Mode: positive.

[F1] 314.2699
{{57.0707, 51.7%} <C4H9+> | {72.0897, 23.2%} | {80.9485, 59.7%} | {81.0705, 35.9%} <C6H9+> | {82.9457, 26.6%} | {83.0862, 24.9%} <C6H11+> | {85.1019, 39.2%} <C6H13+> | {87.0448, 23.1%} <C4H7O2+> | {89.0604, 43.2%} | {90.0557, 41.3%} <C3H8NO2+> | {91.0549, 100.0%} <C7H7+> | {92.0583, 48.4%} | {95.0862, 52.5%} <C7H11+> | {96.9653, 35.1%} | {103.0396, 24.5%} <C4H7O3+> | {107.0860, 28.3%} <C8H11+> | {109.1017, 32.8%} <C8H13+> | {121.1016, 32.5%} | {131.0706, 25.2%} <C6H11O3+> | {243.2114, 21.6%} <C18H27+ (loss of H9NO3)> | {261.2224, 29.0%} <C18H29O+ (loss of 2 H2O + NH3)> | {279.2328, 68.4%} <C18H31O2+ (loss of H2O + NH3)>}
What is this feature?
Tentative composition C18H36NO3+. Estimated probability 0.84. The spectrum may be mixed. Retention time: 1.2 min. CE 27.5.

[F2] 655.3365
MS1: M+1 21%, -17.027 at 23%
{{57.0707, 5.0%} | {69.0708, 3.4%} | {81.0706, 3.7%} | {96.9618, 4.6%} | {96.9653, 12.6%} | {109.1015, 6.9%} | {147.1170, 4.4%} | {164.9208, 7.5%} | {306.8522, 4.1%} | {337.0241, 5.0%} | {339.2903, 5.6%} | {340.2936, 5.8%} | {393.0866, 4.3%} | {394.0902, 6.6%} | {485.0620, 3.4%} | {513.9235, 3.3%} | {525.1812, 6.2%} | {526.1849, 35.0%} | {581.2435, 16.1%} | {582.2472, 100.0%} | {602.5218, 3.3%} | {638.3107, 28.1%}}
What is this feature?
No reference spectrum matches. Formula candidates: C37H48N2NaO7+, score 0.31; C34H47N4O9+, score 0.09. Precursor loses NH3 to 638.3107. By mass alone: 109.1015 C8H13+, 57.0707 C4H9+. Retention time: 3.7 min. CE 27.5.

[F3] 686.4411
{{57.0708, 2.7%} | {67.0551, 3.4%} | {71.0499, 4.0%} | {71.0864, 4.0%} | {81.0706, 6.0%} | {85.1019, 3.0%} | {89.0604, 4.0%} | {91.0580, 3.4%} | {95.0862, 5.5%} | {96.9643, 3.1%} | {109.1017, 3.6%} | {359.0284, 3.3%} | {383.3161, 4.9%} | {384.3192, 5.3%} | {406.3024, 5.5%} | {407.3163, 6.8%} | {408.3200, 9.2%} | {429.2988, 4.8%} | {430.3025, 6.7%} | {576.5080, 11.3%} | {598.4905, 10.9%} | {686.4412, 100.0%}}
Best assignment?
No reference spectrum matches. Formula: undetermined. By mass alone: 109.1017 C8H13+, 95.0862 C7H11+, 89.0604 C4H9O2+, 85.1019 C6H13+, 81.0706 C6H9+, 71.0864 C5H11+, 71.0499 C4H7O+, 67.0551 C5H7+. The spectrum may be mixed. Retention time: 14.2 min. CE 27.5.

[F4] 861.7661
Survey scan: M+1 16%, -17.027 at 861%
{{67.0551, 57.0%} <C5H7+> | {69.0707, 38.4%} <C5H9+> | {71.0863, 34.6%} <C5H11+> | {81.0706, 96.2%} <C6H9+> | {82.0740, 28.4%} | {83.0862, 40.5%} <C6H11+> | {85.1019, 23.1%} <C6H13+> | {93.0706, 23.0%} <C7H9+> | {95.0862, 100.0%} <C7H11+> | {96.0895, 38.9%} | {97.1018, 29.6%} <C7H13+> | {107.0861, 20.2%} <C8H11+> | {109.1017, 54.7%} <C8H13+> | {110.1051, 23.2%} | {121.1016, 35.3%} | {123.1173, 34.8%} | {135.1172, 28.0%} | {562.4913, 41.0%} | {563.4957, 68.7%} <C35H65NO4+•> | {564.4997, 52.4%} <C35H66NO4+> | {601.5112, 34.0%} <C38H67NO4+•> | {602.5151, 32.6%} <C38H68NO4+>}
Best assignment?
Tentative composition C53H101N2O6+. Another ion of the same compound would help confirm this. Estimated probability 0.67. Retention time: 19.2 min. CE 27.5.

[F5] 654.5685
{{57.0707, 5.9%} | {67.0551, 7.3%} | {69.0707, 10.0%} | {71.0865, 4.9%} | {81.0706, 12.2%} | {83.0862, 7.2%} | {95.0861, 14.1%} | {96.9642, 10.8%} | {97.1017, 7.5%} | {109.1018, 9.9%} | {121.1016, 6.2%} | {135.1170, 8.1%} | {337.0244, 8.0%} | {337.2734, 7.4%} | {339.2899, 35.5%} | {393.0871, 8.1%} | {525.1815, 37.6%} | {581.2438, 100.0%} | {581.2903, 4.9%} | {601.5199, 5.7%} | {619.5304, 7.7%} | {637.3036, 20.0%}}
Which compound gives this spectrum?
Tentative composition C39H76NO6+. The call may need more than this one scan. Some main peaks are unassigned, so the spectrum may be mixed. The spectrum may be mixed. Retention time: 2.0 min. CE 27.5.

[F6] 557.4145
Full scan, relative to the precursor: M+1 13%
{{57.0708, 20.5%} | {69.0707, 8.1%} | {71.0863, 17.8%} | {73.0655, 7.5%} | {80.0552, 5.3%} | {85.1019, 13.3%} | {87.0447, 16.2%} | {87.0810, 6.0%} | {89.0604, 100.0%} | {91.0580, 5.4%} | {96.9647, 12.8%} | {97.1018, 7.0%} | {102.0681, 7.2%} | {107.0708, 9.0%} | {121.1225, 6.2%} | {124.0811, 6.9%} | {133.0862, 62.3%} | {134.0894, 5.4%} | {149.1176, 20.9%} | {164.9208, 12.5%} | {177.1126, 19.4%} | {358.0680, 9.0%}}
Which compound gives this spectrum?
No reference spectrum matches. Formula candidates: C25H57N4O9+, score 0.28. By mass alone: 133.0862 C6H13O3+, 107.0708 C4H11O3+, 97.1018 C7H13+, 89.0604 C4H9O2+, 87.0810 C5H11O+, 87.0447 C4H7O2+, 85.1019 C6H13+, 73.0655 C4H9O+, 71.0863 C5H11+, 69.0707 C5H9+. Retention time: 4.3 min. CE 27.5.

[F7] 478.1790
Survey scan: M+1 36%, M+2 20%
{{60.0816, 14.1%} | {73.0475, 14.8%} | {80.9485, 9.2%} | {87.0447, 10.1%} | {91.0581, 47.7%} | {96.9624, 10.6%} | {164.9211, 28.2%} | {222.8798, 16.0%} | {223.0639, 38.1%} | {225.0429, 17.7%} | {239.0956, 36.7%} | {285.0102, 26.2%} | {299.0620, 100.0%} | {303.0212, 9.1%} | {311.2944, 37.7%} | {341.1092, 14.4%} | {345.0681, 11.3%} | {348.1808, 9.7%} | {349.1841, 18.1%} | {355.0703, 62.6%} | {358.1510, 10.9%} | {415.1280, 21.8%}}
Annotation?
Reads as siloxane background ion. Estimated probability 0.95. Retention time: 6.0 min. CE 27.5.

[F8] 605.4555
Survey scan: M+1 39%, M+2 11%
{{57.0708, 41.0%} <C4H9+> | {65.9088, 40.3%} | {65.9107, 100.0%} | {67.0550, 33.2%} <C5H7+> | {69.0707, 19.5%} <C5H9+> | {71.0863, 56.0%} <C5H11+> | {81.0706, 46.5%} <C6H9+> | {83.0861, 34.3%} <C6H11+> | {85.1018, 34.0%} <C6H13+> | {95.0862, 70.1%} <C7H11+> | {96.9627, 36.9%} | {97.1018, 32.1%} <C7H13+> | {155.1435, 47.6%} <C10H19O+> | {305.8097, 16.5%} | {318.7969, 16.3%} | {343.1321, 29.8%} | {383.3162, 52.3%} <C23H43O4+> | {405.2978, 23.8%} | {411.3476, 81.0%} <C25H47O4+> | {433.3298, 38.6%} | {485.0674, 16.6%} | {544.6594, 17.2%}}
What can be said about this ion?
Composition C35H66KO5+; not identified further. Class: Glycerolipids. Another ion of the same compound would help confirm this. Estimated probability 0.92. Retention time: 12.0 min. CE 27.5.

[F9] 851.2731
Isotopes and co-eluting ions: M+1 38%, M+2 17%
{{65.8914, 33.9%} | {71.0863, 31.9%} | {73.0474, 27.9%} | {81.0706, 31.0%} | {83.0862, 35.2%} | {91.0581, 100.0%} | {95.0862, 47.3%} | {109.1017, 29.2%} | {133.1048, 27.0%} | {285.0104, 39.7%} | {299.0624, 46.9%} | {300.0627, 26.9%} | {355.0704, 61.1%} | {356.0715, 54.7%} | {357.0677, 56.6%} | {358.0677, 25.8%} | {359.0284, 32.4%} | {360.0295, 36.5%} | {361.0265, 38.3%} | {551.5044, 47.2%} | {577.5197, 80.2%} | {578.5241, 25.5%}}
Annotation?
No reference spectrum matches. Formula: undetermined. By mass alone: 109.1017 C8H13+, 95.0862 C7H11+, 83.0862 C6H11+, 81.0706 C6H9+, 71.0863 C5H11+. Retention time: 11.6 min. CE 27.5.

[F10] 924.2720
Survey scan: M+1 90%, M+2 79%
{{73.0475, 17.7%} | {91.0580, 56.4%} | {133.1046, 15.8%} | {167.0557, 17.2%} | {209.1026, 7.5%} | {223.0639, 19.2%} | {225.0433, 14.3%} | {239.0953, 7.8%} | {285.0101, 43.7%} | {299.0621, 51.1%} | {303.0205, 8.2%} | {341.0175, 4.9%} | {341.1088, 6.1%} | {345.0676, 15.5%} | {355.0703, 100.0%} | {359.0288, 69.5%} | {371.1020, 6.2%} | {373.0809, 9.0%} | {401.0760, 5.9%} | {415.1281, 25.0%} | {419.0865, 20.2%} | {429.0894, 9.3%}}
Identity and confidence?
Reads as siloxane background ion. Estimated probability 0.95. Retention time: 9.0 min. CE 27.5.

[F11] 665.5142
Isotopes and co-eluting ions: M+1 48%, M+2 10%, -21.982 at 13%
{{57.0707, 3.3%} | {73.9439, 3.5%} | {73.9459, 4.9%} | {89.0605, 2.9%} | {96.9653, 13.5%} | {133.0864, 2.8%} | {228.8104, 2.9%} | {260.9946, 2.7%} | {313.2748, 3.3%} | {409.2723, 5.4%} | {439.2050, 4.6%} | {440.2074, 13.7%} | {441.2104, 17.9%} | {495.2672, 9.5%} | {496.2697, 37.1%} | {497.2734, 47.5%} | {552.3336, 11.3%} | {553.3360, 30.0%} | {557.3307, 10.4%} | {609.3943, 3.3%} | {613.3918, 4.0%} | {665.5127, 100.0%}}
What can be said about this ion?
Composition C41H70NaO5+; not identified further. Another ion of the same compound would help confirm this. Some main peaks are unassigned, so the spectrum may be mixed. Retention time: 12.0 min. CE 27.5.

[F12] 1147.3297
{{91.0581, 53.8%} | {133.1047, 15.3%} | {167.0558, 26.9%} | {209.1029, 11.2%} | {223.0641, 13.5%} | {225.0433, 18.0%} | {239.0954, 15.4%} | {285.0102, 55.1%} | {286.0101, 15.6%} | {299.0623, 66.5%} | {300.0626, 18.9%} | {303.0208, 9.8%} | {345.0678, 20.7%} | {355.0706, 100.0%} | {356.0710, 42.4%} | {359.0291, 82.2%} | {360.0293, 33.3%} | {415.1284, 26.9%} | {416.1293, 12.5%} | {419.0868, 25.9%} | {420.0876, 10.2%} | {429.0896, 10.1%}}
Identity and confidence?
Reads as siloxane background ion. Estimated probability 0.95. Retention time: 11.9 min. CE 27.5.

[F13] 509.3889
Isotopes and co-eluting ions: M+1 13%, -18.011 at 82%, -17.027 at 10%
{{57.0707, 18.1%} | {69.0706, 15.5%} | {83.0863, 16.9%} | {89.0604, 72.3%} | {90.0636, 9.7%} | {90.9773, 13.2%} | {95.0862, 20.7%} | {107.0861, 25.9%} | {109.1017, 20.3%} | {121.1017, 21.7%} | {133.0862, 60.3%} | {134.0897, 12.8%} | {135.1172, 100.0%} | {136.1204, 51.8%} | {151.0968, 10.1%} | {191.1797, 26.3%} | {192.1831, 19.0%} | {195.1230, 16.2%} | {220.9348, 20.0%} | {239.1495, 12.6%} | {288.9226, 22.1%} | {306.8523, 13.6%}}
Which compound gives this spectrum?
C26H54NO8+; most likely C26H50O8 as [M+NH4]+. No structure assigned. What was isolated is the M+1 isotope of that ion. Estimated probability 0.72. Retention time: 4.9 min. CE 27.5.

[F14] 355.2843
{{57.0708, 71.6%} <C4H9+> | {67.0551, 20.9%} <C5H7+> | {69.0707, 15.6%} <C5H9+> | {71.0863, 28.1%} <C5H11+> | {73.0476, 28.5%} | {81.0706, 30.9%} <C6H9+> | {82.9456, 33.1%} | {83.0863, 15.2%} <C6H11+> | {85.1018, 16.9%} <C6H13+> | {90.9773, 30.9%} | {91.0580, 100.0%} | {95.0861, 44.3%} <C7H11+> | {97.1017, 17.1%} <C7H13+> | {103.0758, 14.7%} <C5H11O2+> | {109.1017, 22.9%} <C8H13+> | {127.1122, 24.7%} <C8H15O+> | {133.1049, 26.8%} | {145.1224, 14.0%} <C8H17O2+> | {155.1432, 14.2%} <C10H19O+> | {285.0102, 57.7%} | {345.0670, 20.5%} | {355.2831, 32.9%} <C21H39O4+ precursor>}
Annotation?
Composition C21H39O4+; not identified further. May be an in-source fragment. Estimated probability 1.00. Retention time: 10.7 min. CE 27.5.

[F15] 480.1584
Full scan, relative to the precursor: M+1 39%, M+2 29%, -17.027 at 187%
{{65.9429, 9.5%} | {80.9486, 17.6%} | {85.1018, 10.2%} <C6H13+> | {89.0604, 26.1%} | {96.9639, 33.4%} | {133.0861, 17.1%} | {164.9211, 11.3%} | {170.8206, 9.6%} | {176.8949, 10.1%} | {223.0642, 100.0%} | {225.0437, 18.8%} | {268.8639, 11.1%} | {299.0619, 82.7%} <C16H13NO3S+•> | {333.3440, 10.0%} | {344.1351, 11.3%} | {355.0703, 15.3%} <C19H14FNO3S+•> | {359.1200, 16.8%}}
Which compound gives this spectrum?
Tentative composition C23H25F3N3O3S+. Another ion of the same compound would help confirm this. Estimated probability 0.74. Retention time: 3.2 min. CE 27.5.

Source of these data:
Organism: Homo sapiens
MS platform: Thermo Q Exactive Orbitrap
Sample metadata: material: adipose tissue; extract: hexane phase (neutral lipids); clinical group: healthy; chromatography: Reversed phase; Thermo Accucore C18 (150 x 2.1mm,2.6um); sample source: Abdominal WAT; extraction phase: HEX
Project: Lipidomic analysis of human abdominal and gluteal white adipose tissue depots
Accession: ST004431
